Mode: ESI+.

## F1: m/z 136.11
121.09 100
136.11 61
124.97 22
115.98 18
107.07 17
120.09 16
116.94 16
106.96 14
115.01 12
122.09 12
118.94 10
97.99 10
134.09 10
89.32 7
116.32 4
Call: The ion is C9H14N+. This scan alone may not settle the call. Eluted at 7.2 min.

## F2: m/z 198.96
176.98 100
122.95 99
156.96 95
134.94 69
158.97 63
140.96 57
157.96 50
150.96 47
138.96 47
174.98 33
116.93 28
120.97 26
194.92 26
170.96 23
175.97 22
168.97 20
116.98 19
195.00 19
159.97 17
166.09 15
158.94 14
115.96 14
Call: Reads as inorganic or metal-containing ion. This scan alone may not settle the call. Estimated probability 0.70. Eluted at 7.2 min.

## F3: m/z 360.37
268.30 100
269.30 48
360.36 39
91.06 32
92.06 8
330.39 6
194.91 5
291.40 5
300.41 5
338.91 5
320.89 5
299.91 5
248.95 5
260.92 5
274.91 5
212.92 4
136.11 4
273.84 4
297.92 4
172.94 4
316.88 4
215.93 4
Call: [M]+ of C25H46N; probably Cetalkonium, CCCCCCCCCCCCCCCC[N+](C)(C)Cc1ccccc1 or a near isomer. This scan alone may not settle the call. Estimated probability 0.70. Eluted at 7.3 min.
Candidates for C25H46N [M]+, with the chance of each: Cetalkonium, CCCCCCCCCCCCCCCC[N+](C)(C)Cc1ccccc1 (0.45); none of these (0.55)

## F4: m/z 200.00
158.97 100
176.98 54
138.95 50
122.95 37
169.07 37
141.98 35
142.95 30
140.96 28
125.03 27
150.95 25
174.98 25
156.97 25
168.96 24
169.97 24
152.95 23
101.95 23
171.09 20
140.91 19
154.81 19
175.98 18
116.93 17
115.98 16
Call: Reads as inorganic or metal-containing ion. This scan alone may not settle the call. Estimated probability 0.68. Eluted at 7.4 min.

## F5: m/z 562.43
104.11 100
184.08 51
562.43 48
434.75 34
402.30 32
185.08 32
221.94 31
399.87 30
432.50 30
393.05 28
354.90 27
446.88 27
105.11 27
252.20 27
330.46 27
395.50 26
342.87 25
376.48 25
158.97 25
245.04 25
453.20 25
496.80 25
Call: Best ion formula, uncertain: C30H61NO6P+. This scan alone may not settle the call. Eluted at 7.4 min.

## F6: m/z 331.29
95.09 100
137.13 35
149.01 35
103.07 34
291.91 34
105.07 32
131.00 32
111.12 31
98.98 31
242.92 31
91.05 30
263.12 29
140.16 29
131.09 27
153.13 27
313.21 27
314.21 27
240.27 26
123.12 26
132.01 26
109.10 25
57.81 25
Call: Best ion formula, uncertain: C19H39O4+. This scan alone may not settle the call. Eluted at 7.7 min.

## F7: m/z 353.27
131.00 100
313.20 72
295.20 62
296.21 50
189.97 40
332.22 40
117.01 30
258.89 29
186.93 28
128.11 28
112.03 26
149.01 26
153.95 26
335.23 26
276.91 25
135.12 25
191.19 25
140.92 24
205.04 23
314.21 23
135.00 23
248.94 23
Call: Best ion formula, uncertain: C19H38NaO4+. Another ion of the same compound would help confirm this. Eluted at 7.7 min.

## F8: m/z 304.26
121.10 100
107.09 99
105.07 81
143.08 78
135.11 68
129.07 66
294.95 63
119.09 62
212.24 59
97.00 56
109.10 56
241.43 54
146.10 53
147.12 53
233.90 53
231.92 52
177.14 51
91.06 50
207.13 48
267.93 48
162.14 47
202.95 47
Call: Best ion formula, uncertain: C18H35NNaO+. Another ion of the same compound would help confirm this. Eluted at 7.8 min.

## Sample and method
Organism: Homo sapiens
Instrument: maXis
Preparation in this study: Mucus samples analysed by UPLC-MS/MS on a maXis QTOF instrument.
Material: sinus mucus
Title: CF sinusitis samples
